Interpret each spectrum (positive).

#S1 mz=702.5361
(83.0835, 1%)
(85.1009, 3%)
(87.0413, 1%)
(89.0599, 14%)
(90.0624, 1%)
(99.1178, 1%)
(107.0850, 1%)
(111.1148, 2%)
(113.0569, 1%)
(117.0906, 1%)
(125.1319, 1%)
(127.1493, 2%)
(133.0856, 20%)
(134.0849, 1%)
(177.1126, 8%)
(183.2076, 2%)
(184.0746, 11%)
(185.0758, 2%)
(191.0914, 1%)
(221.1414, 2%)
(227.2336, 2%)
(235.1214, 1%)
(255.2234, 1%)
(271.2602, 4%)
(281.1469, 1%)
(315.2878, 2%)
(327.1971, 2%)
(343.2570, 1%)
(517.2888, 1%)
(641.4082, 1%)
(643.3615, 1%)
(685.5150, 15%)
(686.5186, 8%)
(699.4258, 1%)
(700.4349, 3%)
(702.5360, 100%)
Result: By mass alone: 125.1319 C9H17+, 107.0850 C8H11+, 99.1178 C7H15+, 89.0599 C4H9O2+, 85.1009 C6H13+. tR 6.9 min.

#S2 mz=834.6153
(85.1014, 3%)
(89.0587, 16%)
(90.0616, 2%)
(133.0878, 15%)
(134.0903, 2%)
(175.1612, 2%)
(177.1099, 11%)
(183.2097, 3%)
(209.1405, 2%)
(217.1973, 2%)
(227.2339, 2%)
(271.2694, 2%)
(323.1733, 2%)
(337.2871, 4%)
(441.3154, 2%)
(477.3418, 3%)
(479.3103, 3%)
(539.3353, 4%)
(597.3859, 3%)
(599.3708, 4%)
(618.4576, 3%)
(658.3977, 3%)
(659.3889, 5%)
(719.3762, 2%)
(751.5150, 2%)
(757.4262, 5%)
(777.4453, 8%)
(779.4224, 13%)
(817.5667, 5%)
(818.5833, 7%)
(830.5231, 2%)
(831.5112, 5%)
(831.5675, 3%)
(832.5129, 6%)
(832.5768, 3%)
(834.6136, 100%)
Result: Best ion formula, uncertain: C41H88NO15+. This scan alone may not settle the call. tR 6.9 min.

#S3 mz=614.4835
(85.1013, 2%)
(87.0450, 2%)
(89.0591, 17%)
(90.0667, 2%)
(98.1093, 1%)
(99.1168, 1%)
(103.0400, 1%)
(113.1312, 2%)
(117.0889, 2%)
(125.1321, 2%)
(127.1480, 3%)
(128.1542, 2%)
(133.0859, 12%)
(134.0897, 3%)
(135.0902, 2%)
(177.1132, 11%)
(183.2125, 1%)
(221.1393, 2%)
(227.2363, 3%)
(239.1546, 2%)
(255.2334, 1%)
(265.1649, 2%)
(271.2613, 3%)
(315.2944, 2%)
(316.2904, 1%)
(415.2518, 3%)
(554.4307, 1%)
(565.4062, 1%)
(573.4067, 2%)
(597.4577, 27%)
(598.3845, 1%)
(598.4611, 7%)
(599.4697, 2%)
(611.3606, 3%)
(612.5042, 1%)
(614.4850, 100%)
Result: [M+NH4]+ of C31H64O10; a weak lead is CCCCCCCCCCCCCOCCOCCOCCOCCOCCOCCOCCOCCOCCO or something close to it. Class: Organooxygen compounds. tR 7.0 min.
Peaks:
  614.4850: C31H68NO10+ precursor
  597.4577: C31H65O10+
  415.2518: C18H39O10+
  265.1649: C12H25O6+
  255.2334: C16H31O2+
  227.2363: C15H31O+
  221.1393: C10H21O5+
  177.1132: C8H17O4+
  127.1480: C9H19+
  125.1321: C9H17+
  103.0400: C4H7O3+
  99.1168: C7H15+
  89.0591: C4H9O2+
  87.0450: C4H7O2+
  85.1013: C6H13+
Structure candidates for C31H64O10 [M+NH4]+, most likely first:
  CCCCCCCCCCCCCOCCOCCOCCOCCOCCOCCOCCOCCOCCO (37%)
  CC(C)CCCCCCCCCCOCCOCCOCCOCCOCCOCCOCCOCCOCCO (6%)
  CCCCCCCCCCC(C)COCCOCCOCCOCCOCCOCCOCCOCCOCCO (4%)
  none of these (53%)

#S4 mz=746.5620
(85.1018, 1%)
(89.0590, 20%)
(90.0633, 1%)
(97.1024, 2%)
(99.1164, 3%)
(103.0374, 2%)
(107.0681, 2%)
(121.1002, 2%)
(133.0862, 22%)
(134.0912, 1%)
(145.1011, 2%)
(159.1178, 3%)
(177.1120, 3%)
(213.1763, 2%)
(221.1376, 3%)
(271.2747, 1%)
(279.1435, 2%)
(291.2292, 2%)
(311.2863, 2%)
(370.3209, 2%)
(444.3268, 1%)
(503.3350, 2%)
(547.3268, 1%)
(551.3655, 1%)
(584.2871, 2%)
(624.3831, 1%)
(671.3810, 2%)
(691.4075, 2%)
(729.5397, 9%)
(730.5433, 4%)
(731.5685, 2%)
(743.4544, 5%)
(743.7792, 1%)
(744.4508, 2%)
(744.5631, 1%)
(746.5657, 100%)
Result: Likely formula C37H76O13 ([M+NH4]+, ion C37H80NO13+). tR 6.9 min.
Peaks:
  729.5397: C37H77O13+
  279.1435: C12H23O7+
  221.1376: C10H21O5+
  177.1120: C8H17O4+
  159.1178: C12H15+
  145.1011: C11H13+
  99.1164: C7H15+
  89.0590: C4H9O2+
  85.1018: C6H13+
Structure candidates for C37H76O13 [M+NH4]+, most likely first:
  CCCCCCCCCCCCCOCCOCCOCCOCCOCCOCCOCCOCCOCCOCCOCCOCCO (21%)
  CC(C)CCCCCCCCCCOCCOCCOCCOCCOCCOCCOCCOCCOCCOCCOCCOCCO (3%)
  none of these (76%)

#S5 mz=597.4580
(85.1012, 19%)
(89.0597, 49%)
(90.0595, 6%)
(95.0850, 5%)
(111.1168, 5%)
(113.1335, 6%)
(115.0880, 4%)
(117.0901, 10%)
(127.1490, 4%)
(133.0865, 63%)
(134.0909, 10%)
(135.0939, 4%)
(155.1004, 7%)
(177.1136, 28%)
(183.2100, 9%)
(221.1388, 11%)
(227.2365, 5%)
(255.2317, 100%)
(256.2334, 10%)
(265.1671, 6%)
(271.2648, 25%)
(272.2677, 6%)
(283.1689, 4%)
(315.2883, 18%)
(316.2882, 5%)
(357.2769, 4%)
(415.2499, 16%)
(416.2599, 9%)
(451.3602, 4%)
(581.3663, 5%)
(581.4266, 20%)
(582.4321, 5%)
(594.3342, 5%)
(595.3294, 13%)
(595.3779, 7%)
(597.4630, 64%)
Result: By mass alone: 113.1335 C8H17+, 111.1168 C8H15+, 89.0597 C4H9O2+, 85.1012 C6H13+. tR 7.0 min.

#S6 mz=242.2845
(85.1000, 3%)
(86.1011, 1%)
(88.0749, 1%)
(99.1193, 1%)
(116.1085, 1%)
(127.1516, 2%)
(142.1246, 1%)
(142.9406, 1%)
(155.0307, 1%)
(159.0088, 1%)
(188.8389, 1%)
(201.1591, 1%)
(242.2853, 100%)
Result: Composition C16H36N+; not identified further. tR 7.0 min.

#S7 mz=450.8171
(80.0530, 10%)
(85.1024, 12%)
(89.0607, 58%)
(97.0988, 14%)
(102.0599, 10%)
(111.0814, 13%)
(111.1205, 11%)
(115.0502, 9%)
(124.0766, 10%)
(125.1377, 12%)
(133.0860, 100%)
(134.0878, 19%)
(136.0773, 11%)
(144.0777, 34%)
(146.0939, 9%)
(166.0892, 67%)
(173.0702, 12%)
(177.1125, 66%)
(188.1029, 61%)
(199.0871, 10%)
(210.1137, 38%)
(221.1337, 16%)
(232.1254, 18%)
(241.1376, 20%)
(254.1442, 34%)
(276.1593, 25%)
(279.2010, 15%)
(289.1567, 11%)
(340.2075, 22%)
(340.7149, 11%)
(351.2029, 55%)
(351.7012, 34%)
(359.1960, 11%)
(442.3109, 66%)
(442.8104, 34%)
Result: By mass alone: 124.0766 C7H10NO+, 115.0502 C4H7N2O2+, 111.0814 C7H11O+, 89.0607 C4H9O2+. tR 6.9 min.

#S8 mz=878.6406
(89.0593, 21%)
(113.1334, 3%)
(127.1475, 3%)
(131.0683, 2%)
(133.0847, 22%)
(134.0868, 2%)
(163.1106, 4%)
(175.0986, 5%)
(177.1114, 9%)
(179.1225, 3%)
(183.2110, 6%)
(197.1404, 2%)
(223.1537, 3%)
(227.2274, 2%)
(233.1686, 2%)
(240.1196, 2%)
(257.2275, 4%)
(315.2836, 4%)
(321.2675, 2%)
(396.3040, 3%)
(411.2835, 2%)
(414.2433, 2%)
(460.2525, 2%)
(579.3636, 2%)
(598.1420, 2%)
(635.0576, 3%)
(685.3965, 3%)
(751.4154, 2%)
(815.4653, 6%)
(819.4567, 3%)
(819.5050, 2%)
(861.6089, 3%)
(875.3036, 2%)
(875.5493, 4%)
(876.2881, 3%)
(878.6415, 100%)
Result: Best ion formula, uncertain: C43H92NO16+. tR 6.9 min.

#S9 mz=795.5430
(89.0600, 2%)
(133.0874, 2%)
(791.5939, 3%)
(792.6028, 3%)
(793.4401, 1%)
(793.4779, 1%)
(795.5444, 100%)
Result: Best ion formula, uncertain: C39H80NaO14+. Another ion of the same compound would help confirm this. tR 6.9 min.

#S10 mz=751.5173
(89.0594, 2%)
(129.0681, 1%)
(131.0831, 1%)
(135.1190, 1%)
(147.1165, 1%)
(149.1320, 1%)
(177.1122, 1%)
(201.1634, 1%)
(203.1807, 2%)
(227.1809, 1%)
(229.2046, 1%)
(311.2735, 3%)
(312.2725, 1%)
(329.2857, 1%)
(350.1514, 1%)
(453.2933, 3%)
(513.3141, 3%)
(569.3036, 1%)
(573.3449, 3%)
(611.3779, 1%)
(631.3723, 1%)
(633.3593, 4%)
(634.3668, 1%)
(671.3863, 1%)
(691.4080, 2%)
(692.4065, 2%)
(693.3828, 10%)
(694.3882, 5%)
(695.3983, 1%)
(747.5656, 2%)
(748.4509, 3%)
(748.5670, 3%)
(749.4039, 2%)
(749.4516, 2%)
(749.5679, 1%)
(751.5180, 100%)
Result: Best ion formula, uncertain: C37H76NaO13+. Another ion of the same compound would help confirm this. tR 6.9 min.

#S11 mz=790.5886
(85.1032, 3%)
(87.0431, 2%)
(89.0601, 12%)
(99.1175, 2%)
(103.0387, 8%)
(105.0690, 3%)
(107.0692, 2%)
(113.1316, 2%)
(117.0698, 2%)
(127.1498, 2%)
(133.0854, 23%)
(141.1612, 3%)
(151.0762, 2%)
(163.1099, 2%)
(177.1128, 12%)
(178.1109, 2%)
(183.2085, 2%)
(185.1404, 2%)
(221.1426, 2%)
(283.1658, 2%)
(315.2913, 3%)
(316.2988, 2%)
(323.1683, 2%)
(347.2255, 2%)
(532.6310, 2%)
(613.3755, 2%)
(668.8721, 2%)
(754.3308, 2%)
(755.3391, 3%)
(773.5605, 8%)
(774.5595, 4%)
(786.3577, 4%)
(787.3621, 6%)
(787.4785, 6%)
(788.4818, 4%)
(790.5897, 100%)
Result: Best ion formula, uncertain: C39H84NO14+. tR 6.9 min.
Peaks:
  790.5897: C39H84NO14+ precursor
  774.5595: C38H80NO14+
  773.5605: C39H81O14+
  323.1683: C14H27O8+
  316.2988: C22H38N+
  315.2913: C19H39O3+
  177.1128: C8H17O4+
  151.0762: C9H11O2+
  117.0698: C9H9+
  113.1316: C8H17+
  105.0690: C8H9+
  103.0387: C4H7O3+
  99.1175: C7H15+
  89.0601: C4H9O2+
  87.0431: C4H7O2+
Structure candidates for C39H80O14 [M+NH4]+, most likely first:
  CCCCCCCCCCCCCOCCOCCOCCOCCOCCOCCOCCOCCOCCOCCOCCOCCOCCO (19%)
  CC(C)CCCCCCCCCCOCCOCCOCCOCCOCCOCCOCCOCCOCCOCCOCCOCCOCCO (3%)
  none of these (78%)

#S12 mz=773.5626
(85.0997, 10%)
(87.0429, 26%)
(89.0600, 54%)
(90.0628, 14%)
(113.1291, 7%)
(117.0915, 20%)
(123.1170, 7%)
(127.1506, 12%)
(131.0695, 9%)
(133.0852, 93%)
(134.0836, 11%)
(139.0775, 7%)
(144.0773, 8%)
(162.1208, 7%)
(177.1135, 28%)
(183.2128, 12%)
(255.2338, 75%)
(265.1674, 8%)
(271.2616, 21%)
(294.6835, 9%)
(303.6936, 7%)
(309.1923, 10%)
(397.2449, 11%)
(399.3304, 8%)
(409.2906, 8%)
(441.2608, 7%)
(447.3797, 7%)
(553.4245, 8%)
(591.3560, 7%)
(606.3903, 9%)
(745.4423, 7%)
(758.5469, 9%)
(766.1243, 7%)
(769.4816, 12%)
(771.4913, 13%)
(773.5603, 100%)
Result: Best ion formula, uncertain: C39H81O14+. Another ion of the same compound would help confirm this. tR 6.9 min.

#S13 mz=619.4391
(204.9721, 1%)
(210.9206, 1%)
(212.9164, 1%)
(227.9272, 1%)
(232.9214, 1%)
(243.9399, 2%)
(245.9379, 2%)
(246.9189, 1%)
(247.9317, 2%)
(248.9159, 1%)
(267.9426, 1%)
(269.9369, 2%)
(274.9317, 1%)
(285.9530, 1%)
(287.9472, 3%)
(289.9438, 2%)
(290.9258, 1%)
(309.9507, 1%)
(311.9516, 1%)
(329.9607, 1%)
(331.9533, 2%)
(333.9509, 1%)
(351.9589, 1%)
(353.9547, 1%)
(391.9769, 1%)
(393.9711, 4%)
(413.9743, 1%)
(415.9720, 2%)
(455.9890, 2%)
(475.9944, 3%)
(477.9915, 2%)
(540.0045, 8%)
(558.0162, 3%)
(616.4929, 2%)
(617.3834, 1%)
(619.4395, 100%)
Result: Best ion formula, uncertain: C31H64NaO10+. Another ion of the same compound would help confirm this. tR 7.0 min.

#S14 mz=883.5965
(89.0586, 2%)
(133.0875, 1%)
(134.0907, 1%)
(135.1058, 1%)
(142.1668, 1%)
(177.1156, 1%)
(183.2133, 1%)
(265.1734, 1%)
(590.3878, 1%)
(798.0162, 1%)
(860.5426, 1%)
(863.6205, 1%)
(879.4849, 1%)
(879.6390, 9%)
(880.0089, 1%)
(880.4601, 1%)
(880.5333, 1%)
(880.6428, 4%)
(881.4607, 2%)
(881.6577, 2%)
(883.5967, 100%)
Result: Best ion formula, uncertain: C43H88NaO16+. Another ion of the same compound would help confirm this. tR 6.9 min.

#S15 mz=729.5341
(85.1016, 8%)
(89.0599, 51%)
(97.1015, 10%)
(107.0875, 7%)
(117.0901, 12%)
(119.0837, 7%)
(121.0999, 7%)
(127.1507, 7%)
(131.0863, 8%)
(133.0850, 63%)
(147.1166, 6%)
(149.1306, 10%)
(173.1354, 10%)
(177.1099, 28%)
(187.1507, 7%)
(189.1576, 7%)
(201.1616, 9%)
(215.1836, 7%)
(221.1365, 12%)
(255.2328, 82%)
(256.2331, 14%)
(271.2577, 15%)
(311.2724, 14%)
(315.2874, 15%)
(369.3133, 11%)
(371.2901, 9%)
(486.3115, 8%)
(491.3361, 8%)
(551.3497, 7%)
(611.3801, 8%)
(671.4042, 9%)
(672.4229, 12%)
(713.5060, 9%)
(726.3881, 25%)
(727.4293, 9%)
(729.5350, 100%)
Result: Best ion formula, uncertain: C37H77O13+. tR 6.9 min.
Peaks:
  729.5350: C37H77O13+ precursor
  713.5060: C36H73O13+
  369.3133: C26H41O+
  311.2724: C23H35+
  255.2328: C16H31O2+
  147.1166: C11H15+
  131.0863: C10H11+
  117.0901: C6H13O2+
  97.1015: C7H13+
  89.0599: C4H9O2+
  85.1016: C6H13+
Structure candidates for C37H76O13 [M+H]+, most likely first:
  CCCCCCCCCCCCCOCCOCCOCCOCCOCCOCCOCCOCCOCCOCCOCCOCCO (14%)
  CC(C)CCCCCCCCCCOCCOCCOCCOCCOCCOCCOCCOCCOCCOCCOCCOCCO (5%)
  CCCCCCC(CCCCC)COCCOCCOCCOCCOCCOCCOCCOCCOCCOCCOCCOCCO (4%)
  CCCCCCCOCCOCCOCCOCCOCCOCCOCCOCCOCCOCCOCCOCCOCCCCCC (3%)
  CCCCCCCC(CCCCC)OCCOCCOCCOCCOCCOCCOCCOCCOCCOCCOCCOCCO (3%)
  none of these (71%)

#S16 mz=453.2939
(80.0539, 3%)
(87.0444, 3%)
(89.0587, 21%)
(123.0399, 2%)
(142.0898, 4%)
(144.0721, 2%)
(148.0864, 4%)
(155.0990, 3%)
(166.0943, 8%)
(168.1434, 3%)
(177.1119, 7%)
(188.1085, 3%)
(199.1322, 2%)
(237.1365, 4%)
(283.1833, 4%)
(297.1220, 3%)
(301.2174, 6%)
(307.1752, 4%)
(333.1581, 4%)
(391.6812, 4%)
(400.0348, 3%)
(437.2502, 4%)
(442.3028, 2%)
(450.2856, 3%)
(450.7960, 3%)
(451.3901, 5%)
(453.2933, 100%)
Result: By mass alone: 148.0864 C8H10N3+, 89.0587 C4H9O2+, 87.0444 C4H7O2+. tR 6.9 min.

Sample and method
Species: Homo sapiens
Mass spectrometer: maXis impact HD
This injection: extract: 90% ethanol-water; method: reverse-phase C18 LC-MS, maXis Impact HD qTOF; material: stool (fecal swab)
Title: American Gut Phase 1 - Metabolomics
Repository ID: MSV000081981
